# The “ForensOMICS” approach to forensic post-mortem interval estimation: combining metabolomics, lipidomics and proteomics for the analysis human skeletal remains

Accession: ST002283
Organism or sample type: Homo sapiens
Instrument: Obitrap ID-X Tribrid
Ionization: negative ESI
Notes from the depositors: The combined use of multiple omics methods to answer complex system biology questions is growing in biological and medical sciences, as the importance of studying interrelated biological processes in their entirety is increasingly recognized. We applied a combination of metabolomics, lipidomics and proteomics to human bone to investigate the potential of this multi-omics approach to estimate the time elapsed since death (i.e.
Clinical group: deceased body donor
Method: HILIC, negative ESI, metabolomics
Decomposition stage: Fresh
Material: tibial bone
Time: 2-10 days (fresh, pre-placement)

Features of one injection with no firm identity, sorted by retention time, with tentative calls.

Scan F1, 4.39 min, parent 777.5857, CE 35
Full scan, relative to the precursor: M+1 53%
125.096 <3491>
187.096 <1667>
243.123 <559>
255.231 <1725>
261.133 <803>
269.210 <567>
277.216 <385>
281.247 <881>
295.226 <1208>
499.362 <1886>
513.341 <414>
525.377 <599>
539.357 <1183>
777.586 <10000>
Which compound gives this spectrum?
Ion formula probably C46H81O9-.
Peak formulas, by exact mass: 125.096 = C8H13O-; 187.096 = C9H15O4-; 243.123 = C12H19O5-; 255.231 = C16H31O2-; 261.133 = C12H21O6-; 269.210 = C16H29O3-; 277.216 = C18H29O2-; 281.247 = C18H33O2-; 295.226 = C18H31O3-; 499.362 = C28H51O7-; 513.341 = C28H49O8-; 525.377 = C30H53O7-; 539.357 = C30H51O8-; 777.586 = precursor

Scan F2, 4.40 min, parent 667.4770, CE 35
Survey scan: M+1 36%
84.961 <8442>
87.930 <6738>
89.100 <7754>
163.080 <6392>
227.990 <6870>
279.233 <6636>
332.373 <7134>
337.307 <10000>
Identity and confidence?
Ion formula probably C38H67O9-. Another ion of the same compound would help confirm this. Much of the strong signal is not assigned to this ion.

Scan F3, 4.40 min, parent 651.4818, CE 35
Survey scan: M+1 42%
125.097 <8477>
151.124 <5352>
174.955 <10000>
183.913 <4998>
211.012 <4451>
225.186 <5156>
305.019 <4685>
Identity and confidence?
Ion formula probably C38H67O8-. Much of the strong signal is not assigned to this ion.

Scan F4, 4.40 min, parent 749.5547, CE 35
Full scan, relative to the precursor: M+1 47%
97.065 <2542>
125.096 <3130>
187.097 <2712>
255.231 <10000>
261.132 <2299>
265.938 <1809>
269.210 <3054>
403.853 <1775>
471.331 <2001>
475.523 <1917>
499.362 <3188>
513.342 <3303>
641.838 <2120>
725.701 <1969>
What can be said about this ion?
Ion formula probably C44H77O9-.
Peak formulas, by exact mass: 97.065 = C6H9O-; 125.096 = C8H13O-; 187.097 = C9H15O4-; 255.231 = C16H31O2-; 261.132 = C12H21O6-; 269.210 = C16H29O3-; 471.331 = C26H47O7-; 475.523 = C34H67-; 499.362 = C28H51O7-; 513.342 = C28H49O8-

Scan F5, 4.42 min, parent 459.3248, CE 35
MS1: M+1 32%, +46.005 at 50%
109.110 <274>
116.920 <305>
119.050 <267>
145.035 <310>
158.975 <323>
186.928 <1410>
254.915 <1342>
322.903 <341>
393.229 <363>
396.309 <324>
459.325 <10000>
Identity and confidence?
Ion formula probably C32H43O2-. Another ion of the same compound would help confirm this.

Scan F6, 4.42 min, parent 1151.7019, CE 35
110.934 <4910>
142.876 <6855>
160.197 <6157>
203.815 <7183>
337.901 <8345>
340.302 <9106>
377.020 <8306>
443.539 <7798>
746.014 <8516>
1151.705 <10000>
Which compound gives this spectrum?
Ion formula probably C57H103N2O21-. This scan alone may not settle the call. Much of the strong signal is not assigned to this ion.

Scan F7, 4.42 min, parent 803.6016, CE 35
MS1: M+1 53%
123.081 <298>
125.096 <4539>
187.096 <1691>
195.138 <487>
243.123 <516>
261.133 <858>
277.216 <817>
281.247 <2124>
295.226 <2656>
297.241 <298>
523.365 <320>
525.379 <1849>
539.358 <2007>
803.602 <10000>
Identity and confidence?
Ion formula probably C48H83O9-.
Peak formulas, by exact mass: 123.081 = C8H11O-; 125.096 = C8H13O-; 187.096 = C9H15O4-; 195.138 = C12H19O2-; 243.123 = C12H19O5-; 261.133 = C12H21O6-; 277.216 = C18H29O2-; 281.247 = C18H33O2-; 295.226 = C18H31O3-; 297.241 = C18H33O3-; 539.358 = C30H51O8-; 803.602 = precursor

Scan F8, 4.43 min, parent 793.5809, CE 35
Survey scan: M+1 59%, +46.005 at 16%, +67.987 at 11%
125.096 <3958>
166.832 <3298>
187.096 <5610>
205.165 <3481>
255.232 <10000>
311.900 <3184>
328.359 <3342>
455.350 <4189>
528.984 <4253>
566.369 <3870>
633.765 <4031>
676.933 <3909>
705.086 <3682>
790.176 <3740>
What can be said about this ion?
Ion formula C46H81O10-; adduct and structure open. This scan alone may not settle the call. Much of the strong signal is not assigned to this ion.

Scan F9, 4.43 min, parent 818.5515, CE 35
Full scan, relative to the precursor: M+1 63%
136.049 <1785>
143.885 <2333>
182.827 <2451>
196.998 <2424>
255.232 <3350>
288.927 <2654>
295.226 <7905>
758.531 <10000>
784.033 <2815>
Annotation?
Probably PC 34:2;O, C42H80NO9P, as [M+HCOO]-.
Peak formulas, by exact mass: 255.232 = C16H31O2-; 295.226 = C18H31O3-; 758.531 = C41H77NO9P- (loss of C2H4O2)

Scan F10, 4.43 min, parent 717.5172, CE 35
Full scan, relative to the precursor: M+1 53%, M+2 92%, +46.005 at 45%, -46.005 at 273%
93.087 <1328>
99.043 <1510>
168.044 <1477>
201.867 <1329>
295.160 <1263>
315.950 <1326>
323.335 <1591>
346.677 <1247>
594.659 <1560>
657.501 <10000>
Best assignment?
Ion formula probably C38H74N2O8P-.

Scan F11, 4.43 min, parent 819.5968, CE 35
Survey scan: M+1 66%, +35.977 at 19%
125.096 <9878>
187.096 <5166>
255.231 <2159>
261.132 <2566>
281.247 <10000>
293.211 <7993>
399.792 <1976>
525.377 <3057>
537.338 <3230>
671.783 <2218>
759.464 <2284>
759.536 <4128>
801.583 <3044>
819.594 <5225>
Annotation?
Ion formula probably C48H83O10-.
Peak formulas, by exact mass: 125.096 = C8H13O-; 187.096 = C9H15O4-; 255.231 = C16H31O2-; 261.132 = C12H21O6-; 281.247 = C18H33O2-; 293.211 = C18H29O3-; 525.377 = C30H53O7-; 759.536 = C45H75O9- (loss of C3H8O); 801.583 = C48H81O9- (loss of H2O); 819.594 = precursor

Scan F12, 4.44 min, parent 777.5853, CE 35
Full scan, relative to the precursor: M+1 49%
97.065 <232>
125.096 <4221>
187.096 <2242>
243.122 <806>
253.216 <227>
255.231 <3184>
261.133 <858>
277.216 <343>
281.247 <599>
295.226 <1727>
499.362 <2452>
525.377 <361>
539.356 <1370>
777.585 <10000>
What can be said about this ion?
Ion formula probably C46H81O9-.
Peak formulas, by exact mass: 97.065 = C6H9O-; 125.096 = C8H13O-; 187.096 = C9H15O4-; 243.122 = C12H19O5-; 253.216 = C16H29O2-; 255.231 = C16H31O2-; 261.133 = C12H21O6-; 277.216 = C18H29O2-; 281.247 = C18H33O2-; 295.226 = C18H31O3-; 499.362 = C28H51O7-; 525.377 = C30H53O7-; 539.356 = C30H51O8-; 777.585 = precursor

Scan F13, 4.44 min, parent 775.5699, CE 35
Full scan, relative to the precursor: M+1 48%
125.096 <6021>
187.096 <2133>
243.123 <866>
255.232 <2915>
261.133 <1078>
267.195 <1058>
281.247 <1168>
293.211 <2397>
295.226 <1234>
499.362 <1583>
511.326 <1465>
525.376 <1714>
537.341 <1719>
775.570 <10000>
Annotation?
Likely formula C46H80O9 ([M-H]-, ion C46H79O9-).
Peak formulas, by exact mass: 125.096 = C8H13O-; 187.096 = C9H15O4-; 243.123 = C12H19O5-; 255.232 = C16H31O2-; 261.133 = C12H21O6-; 267.195 = C16H27O3-; 281.247 = C18H33O2-; 293.211 = C18H29O3-; 295.226 = C18H31O3-; 499.362 = C28H51O7-; 511.326 = C28H47O8-; 525.376 = C30H53O7-; 537.341 = C30H49O8-; 775.570 = precursor

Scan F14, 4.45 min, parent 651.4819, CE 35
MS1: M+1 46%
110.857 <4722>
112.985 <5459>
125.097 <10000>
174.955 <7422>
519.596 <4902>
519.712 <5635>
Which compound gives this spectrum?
Ion formula probably C38H67O8-. Much of the strong signal is not assigned to this ion.

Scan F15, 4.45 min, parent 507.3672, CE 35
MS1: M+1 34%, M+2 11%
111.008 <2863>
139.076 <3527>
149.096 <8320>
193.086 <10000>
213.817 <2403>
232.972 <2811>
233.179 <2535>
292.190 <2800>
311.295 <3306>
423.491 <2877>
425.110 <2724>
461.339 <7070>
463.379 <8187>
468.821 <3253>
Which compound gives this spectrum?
Ion formula C30H51O6-; adduct and structure open.

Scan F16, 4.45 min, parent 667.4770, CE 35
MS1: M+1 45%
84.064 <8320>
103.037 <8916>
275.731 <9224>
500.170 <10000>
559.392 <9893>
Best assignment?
Ion formula probably C38H67O9-. Another ion of the same compound would help confirm this. Much of the strong signal is not assigned to this ion.

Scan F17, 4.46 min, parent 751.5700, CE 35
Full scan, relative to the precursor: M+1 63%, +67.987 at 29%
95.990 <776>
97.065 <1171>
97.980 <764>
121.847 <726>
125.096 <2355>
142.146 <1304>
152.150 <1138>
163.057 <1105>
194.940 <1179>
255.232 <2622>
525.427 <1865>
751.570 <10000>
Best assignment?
Ion formula C44H79O9-; adduct and structure open. This scan alone may not settle the call.

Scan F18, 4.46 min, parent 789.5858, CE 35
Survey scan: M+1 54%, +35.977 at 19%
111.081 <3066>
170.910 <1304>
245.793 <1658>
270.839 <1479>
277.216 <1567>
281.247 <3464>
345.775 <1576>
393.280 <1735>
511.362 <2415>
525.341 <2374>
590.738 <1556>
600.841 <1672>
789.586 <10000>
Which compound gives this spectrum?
Ion formula probably C47H81O9-.
Peak formulas, by exact mass: 111.081 = C7H11O-; 277.216 = C18H29O2-; 281.247 = C18H33O2-; 511.362 = C29H51O7-; 525.341 = C29H49O8-; 789.586 = precursor

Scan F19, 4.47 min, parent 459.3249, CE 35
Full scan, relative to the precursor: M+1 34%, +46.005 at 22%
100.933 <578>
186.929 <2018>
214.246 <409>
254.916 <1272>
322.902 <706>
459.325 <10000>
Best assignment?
Ion formula probably C32H43O2-. Another ion of the same compound would help confirm this.

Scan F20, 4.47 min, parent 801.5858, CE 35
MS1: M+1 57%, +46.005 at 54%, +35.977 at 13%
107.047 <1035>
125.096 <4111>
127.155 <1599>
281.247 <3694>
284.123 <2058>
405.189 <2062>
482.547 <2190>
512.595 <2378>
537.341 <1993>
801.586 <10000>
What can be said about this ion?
Ion formula probably C48H81O9-. Another ion of the same compound would help confirm this.
Peak formulas, by exact mass: 125.096 = C8H13O-; 281.247 = C18H33O2-; 405.189 = C22H29O7-; 537.341 = C30H49O8-; 801.586 = precursor

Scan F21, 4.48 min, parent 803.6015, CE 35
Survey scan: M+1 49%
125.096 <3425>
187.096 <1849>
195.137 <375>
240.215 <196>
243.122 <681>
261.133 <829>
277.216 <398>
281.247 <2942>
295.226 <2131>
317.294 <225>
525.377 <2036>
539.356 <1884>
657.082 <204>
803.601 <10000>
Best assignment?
Ion formula probably C48H83O9-.
Peak formulas, by exact mass: 125.096 = C8H13O-; 187.096 = C9H15O4-; 195.137 = C12H19O2-; 243.122 = C12H19O5-; 261.133 = C12H21O6-; 277.216 = C18H29O2-; 281.247 = C18H33O2-; 295.226 = C18H31O3-; 525.377 = C30H53O7-; 539.356 = C30H51O8-; 803.601 = precursor

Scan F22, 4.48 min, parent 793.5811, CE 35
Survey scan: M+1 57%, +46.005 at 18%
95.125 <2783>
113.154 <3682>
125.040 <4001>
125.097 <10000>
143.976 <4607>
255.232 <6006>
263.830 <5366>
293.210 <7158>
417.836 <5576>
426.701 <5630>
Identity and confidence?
Ion formula C46H81O10-; adduct and structure open. This scan alone may not settle the call. Much of the strong signal is not assigned to this ion.

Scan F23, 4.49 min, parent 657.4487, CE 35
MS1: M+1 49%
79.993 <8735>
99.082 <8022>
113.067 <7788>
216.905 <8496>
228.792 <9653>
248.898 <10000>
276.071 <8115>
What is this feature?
Ion formula probably C37H66ClO7-. Another ion of the same compound would help confirm this. Much of the strong signal is not assigned to this ion.

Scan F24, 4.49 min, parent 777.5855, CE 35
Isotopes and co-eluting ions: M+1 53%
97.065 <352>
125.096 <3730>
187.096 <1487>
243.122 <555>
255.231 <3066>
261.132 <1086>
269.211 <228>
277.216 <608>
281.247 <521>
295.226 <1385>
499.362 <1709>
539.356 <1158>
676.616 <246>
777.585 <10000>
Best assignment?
Ion formula probably C46H81O9-.
Peak formulas, by exact mass: 97.065 = C6H9O-; 125.096 = C8H13O-; 187.096 = C9H15O4-; 243.122 = C12H19O5-; 255.231 = C16H31O2-; 261.132 = C12H21O6-; 269.211 = C16H29O3-; 277.216 = C18H29O2-; 281.247 = C18H33O2-; 295.226 = C18H31O3-; 499.362 = C28H51O7-; 539.356 = C30H51O8-; 777.585 = precursor

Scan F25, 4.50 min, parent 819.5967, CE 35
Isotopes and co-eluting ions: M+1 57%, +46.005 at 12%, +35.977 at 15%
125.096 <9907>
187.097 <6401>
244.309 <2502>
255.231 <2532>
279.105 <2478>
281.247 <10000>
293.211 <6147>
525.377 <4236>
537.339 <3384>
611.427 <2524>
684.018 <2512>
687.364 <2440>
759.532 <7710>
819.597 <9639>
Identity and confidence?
Ion formula C48H83O10-; adduct and structure open. This scan alone may not settle the call.

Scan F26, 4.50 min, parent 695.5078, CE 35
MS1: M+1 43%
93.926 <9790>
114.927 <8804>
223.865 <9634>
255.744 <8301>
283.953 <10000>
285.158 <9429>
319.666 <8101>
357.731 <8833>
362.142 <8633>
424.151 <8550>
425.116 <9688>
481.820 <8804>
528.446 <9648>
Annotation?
Likely inorganic or metal-containing ion.

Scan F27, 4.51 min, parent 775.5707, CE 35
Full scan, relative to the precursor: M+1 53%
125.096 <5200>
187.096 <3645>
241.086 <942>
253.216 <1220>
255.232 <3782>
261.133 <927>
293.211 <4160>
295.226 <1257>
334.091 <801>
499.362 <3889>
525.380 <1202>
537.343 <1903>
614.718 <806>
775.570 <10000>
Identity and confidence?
Likely formula C46H80O9 ([M-H]-, ion C46H79O9-).
Peak formulas, by exact mass: 125.096 = C8H13O-; 187.096 = C9H15O4-; 241.086 = C15H13O3-; 253.216 = C16H29O2-; 255.232 = C16H31O2-; 261.133 = C12H21O6-; 293.211 = C18H29O3-; 295.226 = C18H31O3-; 499.362 = C28H51O7-; 775.570 = precursor

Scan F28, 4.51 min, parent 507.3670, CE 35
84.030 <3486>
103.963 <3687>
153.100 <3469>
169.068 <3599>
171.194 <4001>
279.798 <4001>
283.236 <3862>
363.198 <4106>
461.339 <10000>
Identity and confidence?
Ion formula C30H51O6-; adduct and structure open. This scan alone may not settle the call. Much of the strong signal is not assigned to this ion. The spectrum may be mixed.

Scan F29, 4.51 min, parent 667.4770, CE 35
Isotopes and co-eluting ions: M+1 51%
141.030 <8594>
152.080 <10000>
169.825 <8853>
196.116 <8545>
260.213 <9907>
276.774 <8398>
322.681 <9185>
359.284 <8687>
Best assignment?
Ion formula probably C38H67O9-. Another ion of the same compound would help confirm this. Much of the strong signal is not assigned to this ion.
